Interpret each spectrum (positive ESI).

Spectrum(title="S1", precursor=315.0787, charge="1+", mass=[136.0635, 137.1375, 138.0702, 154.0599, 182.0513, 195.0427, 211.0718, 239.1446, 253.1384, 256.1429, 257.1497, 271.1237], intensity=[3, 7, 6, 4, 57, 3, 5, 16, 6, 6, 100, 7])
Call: Ion formula C10H16N2NaO8+; adduct and structure open. This scan alone may not settle the call. Some main peaks are unassigned, so the spectrum may be mixed. RT 3.3 min.

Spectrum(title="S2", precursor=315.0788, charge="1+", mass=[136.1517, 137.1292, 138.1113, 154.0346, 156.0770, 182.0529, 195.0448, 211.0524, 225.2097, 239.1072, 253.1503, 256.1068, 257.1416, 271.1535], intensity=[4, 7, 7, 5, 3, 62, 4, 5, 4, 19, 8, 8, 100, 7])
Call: Ion formula C10H16N2NaO8+; adduct and structure open. This scan alone may not settle the call. Some main peaks are unassigned, so the spectrum may be mixed. RT 3.3 min.

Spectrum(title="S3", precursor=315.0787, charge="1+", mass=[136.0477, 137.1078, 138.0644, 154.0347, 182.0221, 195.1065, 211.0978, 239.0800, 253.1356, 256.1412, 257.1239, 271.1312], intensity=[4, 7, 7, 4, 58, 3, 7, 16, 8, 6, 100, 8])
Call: Ion formula probably C10H16N2NaO8+. This scan alone may not settle the call. Some main peaks are unassigned, so the spectrum may be mixed. RT 3.3 min.

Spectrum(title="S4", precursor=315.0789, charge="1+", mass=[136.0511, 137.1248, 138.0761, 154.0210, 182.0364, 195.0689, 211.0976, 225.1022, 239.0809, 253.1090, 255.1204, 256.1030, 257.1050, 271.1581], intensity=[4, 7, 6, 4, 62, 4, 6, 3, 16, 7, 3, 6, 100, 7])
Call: Ion formula probably C10H16N2NaO8+. This scan alone may not settle the call. Some main peaks are unassigned, so the spectrum may be mixed. RT 3.3 min.

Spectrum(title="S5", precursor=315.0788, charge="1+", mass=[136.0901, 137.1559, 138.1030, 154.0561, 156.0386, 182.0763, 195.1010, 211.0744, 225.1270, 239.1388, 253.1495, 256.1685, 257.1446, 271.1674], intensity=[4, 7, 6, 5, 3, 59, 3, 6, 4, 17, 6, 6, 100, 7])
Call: Ion formula C10H16N2NaO8+; adduct and structure open. This scan alone may not settle the call. Some main peaks are unassigned, so the spectrum may be mixed. RT 3.3 min.

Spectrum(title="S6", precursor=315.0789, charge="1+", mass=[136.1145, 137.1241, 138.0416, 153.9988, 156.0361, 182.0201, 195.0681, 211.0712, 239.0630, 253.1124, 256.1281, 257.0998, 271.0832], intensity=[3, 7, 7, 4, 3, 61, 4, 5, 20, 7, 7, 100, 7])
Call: Ion formula probably C10H16N2NaO8+. This scan alone may not settle the call. Some main peaks are unassigned, so the spectrum may be mixed. RT 3.3 min.

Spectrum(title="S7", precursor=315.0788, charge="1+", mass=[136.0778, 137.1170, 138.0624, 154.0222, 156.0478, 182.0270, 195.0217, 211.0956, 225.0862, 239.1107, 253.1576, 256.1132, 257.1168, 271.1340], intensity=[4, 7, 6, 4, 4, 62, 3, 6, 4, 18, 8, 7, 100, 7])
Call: Ion formula C10H16N2NaO8+; adduct and structure open. This scan alone may not settle the call. Some main peaks are unassigned, so the spectrum may be mixed. RT 3.3 min.

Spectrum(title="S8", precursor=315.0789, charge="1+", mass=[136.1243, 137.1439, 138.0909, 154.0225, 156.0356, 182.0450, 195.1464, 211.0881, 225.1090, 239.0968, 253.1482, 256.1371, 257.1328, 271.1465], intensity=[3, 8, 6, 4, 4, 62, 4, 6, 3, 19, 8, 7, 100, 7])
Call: Ion formula probably C10H16N2NaO8+. This scan alone may not settle the call. Some main peaks are unassigned, so the spectrum may be mixed. RT 3.4 min.

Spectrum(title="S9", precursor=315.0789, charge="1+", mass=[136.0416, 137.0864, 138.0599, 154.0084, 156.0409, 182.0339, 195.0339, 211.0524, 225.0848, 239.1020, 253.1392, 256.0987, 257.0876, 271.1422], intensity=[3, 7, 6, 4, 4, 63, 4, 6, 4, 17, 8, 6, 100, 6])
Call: [M+Na]+ of C10H16N2O8, probably EDTA, O=C(O)CN(CCN(CC(=O)O)CC(=O)O)CC(=O)O. This scan alone may not settle the call. RT 3.4 min.
Ranked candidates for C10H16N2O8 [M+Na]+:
- EDTA, O=C(O)CN(CCN(CC(=O)O)CC(=O)O)CC(=O)O: 79%
- not listed: 21%

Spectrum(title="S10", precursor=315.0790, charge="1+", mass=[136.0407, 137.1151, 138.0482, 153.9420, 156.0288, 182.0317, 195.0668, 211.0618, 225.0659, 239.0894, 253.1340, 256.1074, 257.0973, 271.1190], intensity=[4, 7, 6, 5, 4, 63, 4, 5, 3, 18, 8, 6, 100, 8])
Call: Ion formula probably C10H16N2NaO8+. This scan alone may not settle the call. Some main peaks are unassigned, so the spectrum may be mixed. RT 3.4 min.

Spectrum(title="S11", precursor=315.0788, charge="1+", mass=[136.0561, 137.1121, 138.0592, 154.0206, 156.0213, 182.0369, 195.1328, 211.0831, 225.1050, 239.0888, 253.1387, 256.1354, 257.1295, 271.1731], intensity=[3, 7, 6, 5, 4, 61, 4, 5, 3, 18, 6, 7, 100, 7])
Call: Ion formula probably C10H16N2NaO8+. This scan alone may not settle the call. Some main peaks are unassigned, so the spectrum may be mixed. RT 3.4 min.

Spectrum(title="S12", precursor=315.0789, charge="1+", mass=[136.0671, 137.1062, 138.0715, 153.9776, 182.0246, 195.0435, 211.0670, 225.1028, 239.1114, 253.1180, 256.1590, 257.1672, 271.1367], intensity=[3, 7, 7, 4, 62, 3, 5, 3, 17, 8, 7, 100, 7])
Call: Ion formula probably C10H16N2NaO8+. This scan alone may not settle the call. Some main peaks are unassigned, so the spectrum may be mixed. RT 3.4 min.

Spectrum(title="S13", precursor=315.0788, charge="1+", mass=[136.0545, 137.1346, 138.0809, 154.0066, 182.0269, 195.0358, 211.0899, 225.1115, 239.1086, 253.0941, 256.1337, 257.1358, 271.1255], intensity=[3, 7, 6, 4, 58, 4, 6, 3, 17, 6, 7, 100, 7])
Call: Ion formula probably C10H16N2NaO8+. This scan alone may not settle the call. Some main peaks are unassigned, so the spectrum may be mixed. RT 3.4 min.

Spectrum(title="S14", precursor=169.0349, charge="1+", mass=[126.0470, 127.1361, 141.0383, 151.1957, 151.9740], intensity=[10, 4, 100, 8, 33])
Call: Ion formula C5H5N4O3+; adduct and structure open. This scan alone may not settle the call. RT 3.4 min.

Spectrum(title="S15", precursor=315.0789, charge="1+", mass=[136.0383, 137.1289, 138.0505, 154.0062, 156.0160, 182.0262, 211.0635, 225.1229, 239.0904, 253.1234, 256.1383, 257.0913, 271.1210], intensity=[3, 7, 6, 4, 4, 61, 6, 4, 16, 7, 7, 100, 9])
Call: Ion formula probably C10H16N2NaO8+. This scan alone may not settle the call. Some main peaks are unassigned, so the spectrum may be mixed. RT 3.4 min.

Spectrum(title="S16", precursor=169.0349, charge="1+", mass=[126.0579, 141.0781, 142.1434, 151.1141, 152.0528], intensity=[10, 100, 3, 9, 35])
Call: Ion formula C5H5N4O3+; adduct and structure open. This scan alone may not settle the call. Some main peaks are unassigned, so the spectrum may be mixed. RT 3.5 min.

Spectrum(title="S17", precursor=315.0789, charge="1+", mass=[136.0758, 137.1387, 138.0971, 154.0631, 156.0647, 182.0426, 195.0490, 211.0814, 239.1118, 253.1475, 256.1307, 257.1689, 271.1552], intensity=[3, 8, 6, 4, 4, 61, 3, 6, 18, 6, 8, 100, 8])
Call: Ion formula probably C10H16N2NaO8+. Some main peaks are unassigned, so the spectrum may be mixed. RT 3.5 min.

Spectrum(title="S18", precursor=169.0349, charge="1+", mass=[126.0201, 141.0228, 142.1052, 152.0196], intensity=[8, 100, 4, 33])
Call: Ion formula C5H5N4O3+; adduct and structure open. This scan alone may not settle the call. Some main peaks are unassigned, so the spectrum may be mixed. RT 3.5 min.

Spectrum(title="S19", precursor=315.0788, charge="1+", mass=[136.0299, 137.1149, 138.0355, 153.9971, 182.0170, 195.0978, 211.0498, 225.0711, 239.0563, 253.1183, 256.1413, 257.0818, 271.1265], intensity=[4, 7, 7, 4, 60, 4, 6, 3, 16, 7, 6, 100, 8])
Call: Ion formula probably C10H16N2NaO8+. This scan alone may not settle the call. Some main peaks are unassigned, so the spectrum may be mixed. RT 3.5 min.

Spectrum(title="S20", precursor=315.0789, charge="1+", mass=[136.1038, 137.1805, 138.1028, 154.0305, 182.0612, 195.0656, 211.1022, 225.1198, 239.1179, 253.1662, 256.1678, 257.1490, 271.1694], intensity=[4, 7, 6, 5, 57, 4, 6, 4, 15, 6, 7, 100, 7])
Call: Ion formula probably C10H16N2NaO8+. This scan alone may not settle the call. Some main peaks are unassigned, so the spectrum may be mixed. RT 3.5 min.

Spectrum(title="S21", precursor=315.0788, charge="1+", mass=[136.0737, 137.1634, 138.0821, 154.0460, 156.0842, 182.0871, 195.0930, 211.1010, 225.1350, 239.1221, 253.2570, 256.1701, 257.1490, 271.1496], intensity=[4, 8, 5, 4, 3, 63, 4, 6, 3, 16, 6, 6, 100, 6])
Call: Ion formula C10H16N2NaO8+; adduct and structure open. This scan alone may not settle the call. Some main peaks are unassigned, so the spectrum may be mixed. RT 3.5 min.

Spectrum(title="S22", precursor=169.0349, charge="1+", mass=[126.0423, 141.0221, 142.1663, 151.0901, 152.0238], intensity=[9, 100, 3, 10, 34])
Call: Ion formula probably C5H5N4O3+. This scan alone may not settle the call. Some main peaks are unassigned, so the spectrum may be mixed. RT 3.5 min.

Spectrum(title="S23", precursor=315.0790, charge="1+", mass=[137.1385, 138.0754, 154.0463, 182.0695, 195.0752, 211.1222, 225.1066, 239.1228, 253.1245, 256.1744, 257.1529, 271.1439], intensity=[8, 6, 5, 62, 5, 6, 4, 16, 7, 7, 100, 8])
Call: Ion formula probably C10H16N2NaO8+. This scan alone may not settle the call. Some main peaks are unassigned, so the spectrum may be mixed. RT 3.5 min.

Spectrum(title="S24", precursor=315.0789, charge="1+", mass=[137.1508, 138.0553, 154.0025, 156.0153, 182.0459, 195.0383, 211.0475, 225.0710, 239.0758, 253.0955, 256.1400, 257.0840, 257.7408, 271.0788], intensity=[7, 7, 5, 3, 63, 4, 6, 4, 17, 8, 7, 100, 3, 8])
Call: Ion formula probably C10H16N2NaO8+. This scan alone may not settle the call. Some main peaks are unassigned, so the spectrum may be mixed. RT 3.5 min.

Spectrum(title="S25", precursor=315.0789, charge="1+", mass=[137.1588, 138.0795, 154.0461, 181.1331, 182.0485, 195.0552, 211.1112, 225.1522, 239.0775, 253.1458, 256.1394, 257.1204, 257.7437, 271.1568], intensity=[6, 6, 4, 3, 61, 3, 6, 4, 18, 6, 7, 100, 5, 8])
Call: Ion formula probably C10H16N2NaO8+. This scan alone may not settle the call. Some main peaks are unassigned, so the spectrum may be mixed. RT 3.6 min.

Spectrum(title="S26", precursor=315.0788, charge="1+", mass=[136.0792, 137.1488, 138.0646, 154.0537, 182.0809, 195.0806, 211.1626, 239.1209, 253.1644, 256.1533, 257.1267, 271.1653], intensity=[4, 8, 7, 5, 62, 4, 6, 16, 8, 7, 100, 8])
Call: Ion formula C10H16N2NaO8+; adduct and structure open. This scan alone may not settle the call. Some main peaks are unassigned, so the spectrum may be mixed. RT 3.6 min.

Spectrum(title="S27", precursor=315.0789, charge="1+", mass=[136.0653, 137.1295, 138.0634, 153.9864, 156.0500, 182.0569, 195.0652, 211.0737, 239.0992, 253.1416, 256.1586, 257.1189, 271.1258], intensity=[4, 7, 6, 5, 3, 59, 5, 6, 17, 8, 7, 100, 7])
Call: Ion formula C10H16N2NaO8+; adduct and structure open. This scan alone may not settle the call. Some main peaks are unassigned, so the spectrum may be mixed. RT 3.6 min.

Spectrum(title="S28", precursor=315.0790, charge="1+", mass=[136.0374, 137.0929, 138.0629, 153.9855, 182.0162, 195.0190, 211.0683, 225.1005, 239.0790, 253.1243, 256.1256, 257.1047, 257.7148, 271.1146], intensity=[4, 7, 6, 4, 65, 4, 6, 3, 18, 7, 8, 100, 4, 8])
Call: Ion formula C10H16N2NaO8+; adduct and structure open. This scan alone may not settle the call. Some main peaks are unassigned, so the spectrum may be mixed. RT 3.6 min.

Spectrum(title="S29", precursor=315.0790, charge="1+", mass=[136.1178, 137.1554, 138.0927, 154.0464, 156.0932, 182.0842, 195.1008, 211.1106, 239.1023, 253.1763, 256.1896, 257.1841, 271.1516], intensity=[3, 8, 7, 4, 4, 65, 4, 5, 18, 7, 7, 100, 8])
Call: Ion formula C10H16N2NaO8+; adduct and structure open. This scan alone may not settle the call. Some main peaks are unassigned, so the spectrum may be mixed. RT 3.6 min.

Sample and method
Organism or sample type: Homo sapiens
Mass spectrometer: LTQ Orbitrap Velos (Thermo Scientific)
Sample metadata: material: maternal plasma
Dataset: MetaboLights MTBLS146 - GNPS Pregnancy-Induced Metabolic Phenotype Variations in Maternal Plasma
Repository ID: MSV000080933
